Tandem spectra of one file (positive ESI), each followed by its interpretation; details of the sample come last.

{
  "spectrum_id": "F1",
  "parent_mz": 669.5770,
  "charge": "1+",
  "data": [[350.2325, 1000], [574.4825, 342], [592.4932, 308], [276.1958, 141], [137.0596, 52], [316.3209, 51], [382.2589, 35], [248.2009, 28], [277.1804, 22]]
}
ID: Ranked ion formulas (unconfirmed): C39H77N2O6+ 0.76. If C39H77N2O6+: assigned ions: 592.4932 C36H66NO5+, 574.4825 C36H64NO4+, 350.2325 C20H32NO4+, 316.3209 C19H42NO2+, 276.1958 C17H26NO2+, 137.0596 C8H9O2+. tR 9.7 min.

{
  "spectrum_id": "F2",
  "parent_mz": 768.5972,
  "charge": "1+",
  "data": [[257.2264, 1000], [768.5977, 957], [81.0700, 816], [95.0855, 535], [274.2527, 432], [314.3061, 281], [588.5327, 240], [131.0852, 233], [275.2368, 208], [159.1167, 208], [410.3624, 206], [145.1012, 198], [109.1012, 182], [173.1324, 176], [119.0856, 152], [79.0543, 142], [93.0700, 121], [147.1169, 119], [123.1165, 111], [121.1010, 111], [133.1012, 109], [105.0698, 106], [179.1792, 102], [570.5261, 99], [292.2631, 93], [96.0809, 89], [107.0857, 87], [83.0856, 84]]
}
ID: Neutral losses: C6H12O6 to 588.5327. By mass alone: 173.1324 C13H17+, 159.1167 C12H15+, 147.1169 C11H15+, 145.1012 C11H13+, 133.1012 C10H13+, 131.0852 C10H11+, 123.1165 C9H15+, 121.1010 C9H13+, 119.0856 C9H11+, 109.1012 C8H13+, 107.0857 C8H11+, 105.0698 C8H9+, 96.0809 C6H10N+, 95.0855 C7H11+, 93.0700 C7H9+, 83.0856 C6H11+, 81.0700 C6H9+, 79.0543 C6H7+. tR 10.6 min.

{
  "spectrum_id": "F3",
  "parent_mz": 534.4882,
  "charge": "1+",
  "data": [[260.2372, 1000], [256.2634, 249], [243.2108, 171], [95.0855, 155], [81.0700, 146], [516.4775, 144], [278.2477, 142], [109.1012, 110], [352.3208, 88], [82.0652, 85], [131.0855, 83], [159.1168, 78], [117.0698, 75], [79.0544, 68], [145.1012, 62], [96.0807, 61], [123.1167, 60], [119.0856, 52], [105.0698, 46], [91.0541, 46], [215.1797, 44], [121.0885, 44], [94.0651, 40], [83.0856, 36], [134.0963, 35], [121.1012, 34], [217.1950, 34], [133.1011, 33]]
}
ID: A weak lead: Cer 34:3;O2, C34H63NO3, [M+H]+. tR 10.5 min.
Annotated peaks: m/z 79.0544 C6H7+; m/z 81.0700 C6H9+; m/z 82.0652 C5H8N+; m/z 91.0541 C7H7+; m/z 94.0651 C6H8N+; m/z 95.0855 C7H11+; m/z 96.0807 C6H10N+; m/z 105.0698 C8H9+; m/z 109.1012 C8H13+; m/z 117.0698 C9H9+; m/z 119.0856 C9H11+; m/z 123.1167 C9H15+; m/z 131.0855 C10H11+; m/z 145.1012 C11H13+; m/z 159.1168 C12H15+; m/z 215.1797 C16H23+; m/z 243.2108 C18H27+; m/z 256.2634 C16H34NO+; m/z 260.2372 C18H30N+; m/z 278.2477 C18H32NO+; m/z 352.3208 C22H42NO2+; m/z 516.4775 C34H62NO2+

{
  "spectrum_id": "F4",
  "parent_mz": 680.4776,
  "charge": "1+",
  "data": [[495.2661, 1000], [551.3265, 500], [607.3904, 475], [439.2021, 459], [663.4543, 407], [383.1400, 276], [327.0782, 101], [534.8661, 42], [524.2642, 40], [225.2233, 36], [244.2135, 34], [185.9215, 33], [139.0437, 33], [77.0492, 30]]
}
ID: [M+NH4]+ of C42H63O4P, probably Tris(2,4-di-tert-butylphenyl)phosphate, CC(C)(C)c1ccc(OP(=O)(Oc2ccc(C(C)(C)C)cc2C(C)(C)C)Oc2ccc(C(C)(C)C)cc2C(C)(C)C)c(C(C)(C)C)c1. Class: Organic phosphoric acids and derivatives. tR 11.7 min.
Possible structures for C42H63O4P [M+NH4]+ (probability): Tris(2,4-di-tert-butylphenyl)phosphate, CC(C)(C)c1ccc(OP(=O)(Oc2ccc(C(C)(C)C)cc2C(C)(C)C)Oc2ccc(C(C)(C)C)cc2C(C)(C)C)c(C(C)(C)C)c1 0.84; none of these 0.16
Annotated peaks: m/z 327.0782 C18H16O4P+; m/z 383.1400 C22H24O4P+; m/z 439.2021 C26H32O4P+; m/z 495.2661 C30H40O4P+; m/z 551.3265 C34H48O4P+; m/z 607.3904 C38H56O4P+; m/z 663.4543 C42H64O4P+

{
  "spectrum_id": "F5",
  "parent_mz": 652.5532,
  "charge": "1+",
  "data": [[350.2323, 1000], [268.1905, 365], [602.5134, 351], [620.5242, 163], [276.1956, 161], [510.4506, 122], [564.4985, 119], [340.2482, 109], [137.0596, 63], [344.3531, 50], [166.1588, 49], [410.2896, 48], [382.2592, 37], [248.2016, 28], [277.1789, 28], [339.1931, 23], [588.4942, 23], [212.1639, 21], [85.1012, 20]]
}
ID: C39H74NO6+; most likely C39H73NO6 as [M+H]+. No structure assigned. tR 10.4 min.
Annotated peaks: m/z 137.0596 C8H9O2+; m/z 166.1588 C11H20N+; m/z 268.1905 C15H26NO3+; m/z 276.1956 C17H26NO2+; m/z 340.2482 C19H34NO4+; m/z 344.3531 C21H46NO2+; m/z 350.2323 C20H32NO4+; m/z 410.2896 C23H40NO5+; m/z 510.4506 C31H60NO4+; m/z 564.4985 C35H66NO4+; m/z 602.5134 C38H68NO4+; m/z 620.5242 C38H70NO5+

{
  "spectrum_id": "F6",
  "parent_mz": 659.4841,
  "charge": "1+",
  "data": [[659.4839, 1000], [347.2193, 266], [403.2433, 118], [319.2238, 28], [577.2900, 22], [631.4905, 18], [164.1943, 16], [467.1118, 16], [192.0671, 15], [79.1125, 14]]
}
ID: Ranked ion formulas (unconfirmed): C38H68NaO7+ 0.13. tR 10.3 min.

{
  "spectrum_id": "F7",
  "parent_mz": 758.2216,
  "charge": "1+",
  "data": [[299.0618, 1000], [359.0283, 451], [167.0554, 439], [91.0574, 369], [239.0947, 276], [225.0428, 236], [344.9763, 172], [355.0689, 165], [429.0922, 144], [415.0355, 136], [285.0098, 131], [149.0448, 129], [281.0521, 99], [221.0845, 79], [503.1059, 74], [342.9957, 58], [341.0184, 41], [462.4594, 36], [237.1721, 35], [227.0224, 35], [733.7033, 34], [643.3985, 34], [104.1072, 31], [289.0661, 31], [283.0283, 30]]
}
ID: Likely siloxane background ion. tR 10.6 min.

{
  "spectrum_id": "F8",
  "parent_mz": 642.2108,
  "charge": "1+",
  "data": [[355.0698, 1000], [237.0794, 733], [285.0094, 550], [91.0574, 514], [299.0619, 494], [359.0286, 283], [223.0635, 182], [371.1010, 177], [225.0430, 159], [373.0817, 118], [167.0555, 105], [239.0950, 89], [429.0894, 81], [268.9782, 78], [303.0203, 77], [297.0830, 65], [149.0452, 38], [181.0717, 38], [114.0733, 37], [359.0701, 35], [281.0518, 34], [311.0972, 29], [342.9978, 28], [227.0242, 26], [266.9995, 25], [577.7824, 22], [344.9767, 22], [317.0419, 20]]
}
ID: Likely siloxane background ion. tR 10.0 min.

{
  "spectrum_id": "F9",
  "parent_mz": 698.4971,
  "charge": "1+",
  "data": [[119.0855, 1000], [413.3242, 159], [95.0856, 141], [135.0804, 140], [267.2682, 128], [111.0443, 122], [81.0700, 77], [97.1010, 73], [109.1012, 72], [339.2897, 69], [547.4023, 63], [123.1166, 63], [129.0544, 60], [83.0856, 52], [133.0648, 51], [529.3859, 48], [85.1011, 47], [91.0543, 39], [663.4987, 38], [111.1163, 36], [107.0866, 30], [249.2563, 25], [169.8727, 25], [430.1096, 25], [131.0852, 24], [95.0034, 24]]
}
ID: Best ion formula, uncertain: C42H68NO7+. tR 10.6 min.
Possible structures for C42H64O7 [M+NH4]+ (probability): CCCCCCCCCCCCCCCCCC(=O)OCC(O)C1OC(c2ccc(C)c(C)c2)OC2COC(c3ccc(C)c(C)c3)OC21 0.33; none of these 0.67
Annotated peaks: m/z 81.0700 C6H9+; m/z 83.0856 C6H11+; m/z 85.1011 C6H13+; m/z 95.0856 C7H11+; m/z 97.1010 C7H13+; m/z 109.1012 C8H13+; m/z 111.0443 C6H7O2+; m/z 119.0855 C9H11+; m/z 123.1166 C9H15+; m/z 129.0544 C6H9O3+; m/z 133.0648 C9H9O+; m/z 135.0804 C9H11O+; m/z 267.2682 C18H35O+; m/z 339.2897 C21H39O3+; m/z 413.3242 C24H45O5+; m/z 529.3859 C33H53O5+

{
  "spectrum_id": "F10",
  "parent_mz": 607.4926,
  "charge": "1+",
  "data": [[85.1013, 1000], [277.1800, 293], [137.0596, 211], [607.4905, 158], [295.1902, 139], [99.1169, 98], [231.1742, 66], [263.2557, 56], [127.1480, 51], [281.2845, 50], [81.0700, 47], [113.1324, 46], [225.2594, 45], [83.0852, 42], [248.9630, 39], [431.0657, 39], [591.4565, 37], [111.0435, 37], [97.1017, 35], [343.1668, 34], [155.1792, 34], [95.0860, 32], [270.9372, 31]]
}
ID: Best ion formula, uncertain: C37H67O6+. tR 10.5 min.
Annotated peaks: m/z 81.0700 C6H9+; m/z 83.0852 C6H11+; m/z 85.1013 C6H13+; m/z 99.1169 C7H15+; m/z 113.1324 C8H17+; m/z 127.1480 C9H19+; m/z 137.0596 C8H9O2+; m/z 231.1742 C16H23O+; m/z 277.1800 C17H25O3+; m/z 281.2845 C19H37O+; m/z 295.1902 C17H27O4+; m/z 607.4905 C37H67O6+ (precursor)

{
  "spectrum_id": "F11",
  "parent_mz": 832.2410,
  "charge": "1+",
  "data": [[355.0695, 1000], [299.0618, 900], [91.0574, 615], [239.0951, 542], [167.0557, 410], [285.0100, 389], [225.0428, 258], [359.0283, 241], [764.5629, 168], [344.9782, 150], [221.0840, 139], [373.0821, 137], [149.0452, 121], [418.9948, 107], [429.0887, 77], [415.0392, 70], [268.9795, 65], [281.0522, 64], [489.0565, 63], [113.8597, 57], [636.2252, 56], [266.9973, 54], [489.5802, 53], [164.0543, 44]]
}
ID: Likely siloxane background ion. tR 10.2 min.

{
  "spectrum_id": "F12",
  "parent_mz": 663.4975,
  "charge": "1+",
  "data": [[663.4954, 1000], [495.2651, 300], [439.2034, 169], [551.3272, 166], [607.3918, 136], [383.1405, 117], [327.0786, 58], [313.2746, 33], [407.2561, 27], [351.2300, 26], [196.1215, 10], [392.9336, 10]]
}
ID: Best ion formula, uncertain: C41H68NaO5+. This ion alone may not settle the call. tR 11.7 min.

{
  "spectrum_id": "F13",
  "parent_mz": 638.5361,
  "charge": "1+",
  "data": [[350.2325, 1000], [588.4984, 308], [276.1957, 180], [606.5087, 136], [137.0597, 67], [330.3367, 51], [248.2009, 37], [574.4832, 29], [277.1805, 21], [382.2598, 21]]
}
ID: Best ion formula, uncertain: C38H72NO6+. tR 10.1 min.
Annotated peaks: m/z 137.0597 C8H9O2+; m/z 276.1957 C17H26NO2+; m/z 330.3367 C20H44NO2+; m/z 350.2325 C20H32NO4+; m/z 588.4984 C37H66NO4+; m/z 606.5087 C37H68NO5+

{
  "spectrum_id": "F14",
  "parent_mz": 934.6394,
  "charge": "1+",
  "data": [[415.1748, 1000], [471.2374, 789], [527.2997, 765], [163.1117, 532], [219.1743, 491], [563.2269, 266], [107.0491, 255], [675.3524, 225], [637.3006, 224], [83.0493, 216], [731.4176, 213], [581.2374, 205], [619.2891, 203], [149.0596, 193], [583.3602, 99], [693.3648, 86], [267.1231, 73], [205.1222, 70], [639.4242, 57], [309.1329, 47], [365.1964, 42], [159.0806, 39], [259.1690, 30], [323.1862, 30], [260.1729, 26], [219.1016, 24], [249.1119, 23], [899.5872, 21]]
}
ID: [M+NH4]+ of C56H84O10, probably CC(C)(C)c1cc(CCC(=O)OCC(CO)(COC(=O)CCc2cc(C(C)(C)C)c(O)c(C(C)(C)C)c2)COC(=O)CCc2cc(C(C)(C)C)c(O)c(C(C)(C)C)c2)cc(C(C)(C)C)c1O. tR 9.7 min.
Possible structures for C56H84O10 [M+NH4]+ (probability): CC(C)(C)c1cc(CCC(=O)OCC(CO)(COC(=O)CCc2cc(C(C)(C)C)c(O)c(C(C)(C)C)c2)COC(=O)CCc2cc(C(C)(C)C)c(O)c(C(C)(C)C)c2)cc(C(C)(C)C)c1O 0.75; none of these 0.25
Annotated peaks: m/z 83.0493 C5H7O+; m/z 107.0491 C7H7O+ hydroxybenzyl; m/z 149.0596 C9H9O2+; m/z 163.1117 C11H15O+; m/z 205.1222 C13H17O2+; m/z 219.1743 C15H23O+; m/z 267.1231 C14H19O5+; m/z 309.1329 C16H21O6+; m/z 365.1964 C20H29O6+; m/z 415.1748 C23H27O7+; m/z 471.2374 C27H35O7+; m/z 527.2997 C31H43O7+; m/z 581.2374 C32H37O10+; m/z 583.3602 C35H51O7+; m/z 637.3006 C36H45O10+; m/z 639.4242 C39H59O7+; m/z 693.3648 C40H53O10+

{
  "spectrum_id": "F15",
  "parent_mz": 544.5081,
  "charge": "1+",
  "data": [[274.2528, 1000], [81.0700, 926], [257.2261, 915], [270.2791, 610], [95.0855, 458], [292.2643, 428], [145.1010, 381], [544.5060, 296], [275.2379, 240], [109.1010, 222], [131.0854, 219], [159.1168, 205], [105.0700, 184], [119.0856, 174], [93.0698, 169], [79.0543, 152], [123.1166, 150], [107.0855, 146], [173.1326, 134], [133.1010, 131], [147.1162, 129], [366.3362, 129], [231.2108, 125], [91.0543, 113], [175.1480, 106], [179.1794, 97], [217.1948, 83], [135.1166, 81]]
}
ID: Best ion formula, uncertain: C36H66NO2+. tR 11.0 min.
Annotated peaks: m/z 79.0543 C6H7+; m/z 81.0700 C6H9+; m/z 91.0543 C7H7+; m/z 93.0698 C7H9+; m/z 95.0855 C7H11+; m/z 105.0700 C8H9+; m/z 107.0855 C8H11+; m/z 109.1010 C8H13+; m/z 119.0856 C9H11+; m/z 123.1166 C9H15+; m/z 131.0854 C10H11+; m/z 133.1010 C10H13+; m/z 135.1166 C10H15+; m/z 145.1010 C11H13+; m/z 147.1162 C11H15+; m/z 159.1168 C12H15+; m/z 173.1326 C13H17+; m/z 175.1480 C13H19+; m/z 179.1794 C13H23+; m/z 217.1948 C16H25+; m/z 231.2108 C17H27+; m/z 257.2261 C19H29+; m/z 270.2791 C17H36NO+; m/z 274.2528 C19H32N+; m/z 275.2379 C19H31O+; m/z 292.2643 C19H34NO+; m/z 366.3362 C23H44NO2+; m/z 544.5060 C36H66NO2+ (precursor)

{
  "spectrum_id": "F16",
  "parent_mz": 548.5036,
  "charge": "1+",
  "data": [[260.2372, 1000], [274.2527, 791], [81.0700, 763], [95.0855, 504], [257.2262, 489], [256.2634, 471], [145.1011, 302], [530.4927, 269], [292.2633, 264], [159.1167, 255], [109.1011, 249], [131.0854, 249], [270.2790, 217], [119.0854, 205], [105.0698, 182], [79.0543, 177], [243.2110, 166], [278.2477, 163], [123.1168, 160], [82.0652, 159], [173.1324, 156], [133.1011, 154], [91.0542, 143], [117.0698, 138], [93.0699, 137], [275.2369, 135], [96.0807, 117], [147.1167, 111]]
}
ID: A weak lead: Cer 35:3;O2, C35H65NO3, [M+H]+. tR 10.8 min.
Annotated peaks: m/z 79.0543 C6H7+; m/z 81.0700 C6H9+; m/z 82.0652 C5H8N+; m/z 91.0542 C7H7+; m/z 93.0699 C7H9+; m/z 95.0855 C7H11+; m/z 96.0807 C6H10N+; m/z 105.0698 C8H9+; m/z 109.1011 C8H13+; m/z 117.0698 C9H9+; m/z 119.0854 C9H11+; m/z 123.1168 C9H15+; m/z 131.0854 C10H11+; m/z 133.1011 C10H13+; m/z 145.1011 C11H13+; m/z 147.1167 C11H15+; m/z 159.1167 C12H15+; m/z 173.1324 C13H17+; m/z 243.2110 C18H27+; m/z 256.2634 C16H34NO+; m/z 257.2262 C19H29+; m/z 260.2372 C18H30N+; m/z 270.2790 C17H36NO+; m/z 274.2527 C19H32N+; m/z 275.2369 C19H31O+; m/z 278.2477 C18H32NO+; m/z 292.2633 C19H34NO+; m/z 530.4927 C35H64NO2+

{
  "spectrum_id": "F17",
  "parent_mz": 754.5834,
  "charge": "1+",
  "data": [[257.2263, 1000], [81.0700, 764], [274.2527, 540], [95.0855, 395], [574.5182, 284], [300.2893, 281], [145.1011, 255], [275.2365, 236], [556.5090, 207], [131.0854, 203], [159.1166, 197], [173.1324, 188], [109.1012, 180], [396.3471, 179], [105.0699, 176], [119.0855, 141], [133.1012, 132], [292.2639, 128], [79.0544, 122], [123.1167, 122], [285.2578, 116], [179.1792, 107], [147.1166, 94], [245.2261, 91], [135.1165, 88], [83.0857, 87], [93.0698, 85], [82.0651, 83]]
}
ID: Probably HexCer 37:3;O3, C43H79NO9, as [M+H]+. tR 10.1 min.
Annotated peaks: m/z 79.0544 C6H7+; m/z 81.0700 C6H9+; m/z 82.0651 C5H8N+; m/z 83.0857 C6H11+; m/z 93.0698 C7H9+; m/z 95.0855 C7H11+; m/z 105.0699 C8H9+; m/z 109.1012 C8H13+; m/z 119.0855 C9H11+; m/z 123.1167 C9H15+; m/z 131.0854 C10H11+; m/z 133.1012 C10H13+; m/z 135.1165 C10H15+; m/z 145.1011 C11H13+; m/z 147.1166 C11H15+; m/z 159.1166 C12H15+; m/z 173.1324 C13H17+; m/z 179.1792 C13H23+; m/z 245.2261 C18H29+; m/z 257.2263 C19H29+; m/z 274.2527 C19H32N+; m/z 275.2365 C19H31O+; m/z 285.2578 C21H33+; m/z 292.2639 C19H34NO+; m/z 300.2893 C18H38NO2+; m/z 396.3471 C24H46NO3+; m/z 556.5090 C37H66NO2+; m/z 574.5182 C37H68NO3+

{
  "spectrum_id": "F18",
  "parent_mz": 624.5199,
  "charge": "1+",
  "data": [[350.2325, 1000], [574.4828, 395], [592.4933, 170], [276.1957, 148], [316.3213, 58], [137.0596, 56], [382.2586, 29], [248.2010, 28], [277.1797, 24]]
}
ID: Best ion formula, uncertain: C37H70NO6+. Much of the strong signal is not assigned to this ion. tR 9.7 min.

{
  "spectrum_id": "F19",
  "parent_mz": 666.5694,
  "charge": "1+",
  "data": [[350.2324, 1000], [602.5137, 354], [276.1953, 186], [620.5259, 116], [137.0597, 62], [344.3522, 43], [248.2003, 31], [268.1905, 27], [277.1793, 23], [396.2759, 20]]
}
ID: Best ion formula, uncertain: C40H76NO6+. A better scan would help confirm this. tR 10.8 min.
Annotated peaks: m/z 137.0597 C8H9O2+; m/z 276.1953 C17H26NO2+; m/z 344.3522 C21H46NO2+; m/z 350.2324 C20H32NO4+; m/z 602.5137 C38H68NO4+; m/z 620.5259 C38H70NO5+

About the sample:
Species: Tunicata
Acquired on: 6545 Q-TOF LC/MS
Preparation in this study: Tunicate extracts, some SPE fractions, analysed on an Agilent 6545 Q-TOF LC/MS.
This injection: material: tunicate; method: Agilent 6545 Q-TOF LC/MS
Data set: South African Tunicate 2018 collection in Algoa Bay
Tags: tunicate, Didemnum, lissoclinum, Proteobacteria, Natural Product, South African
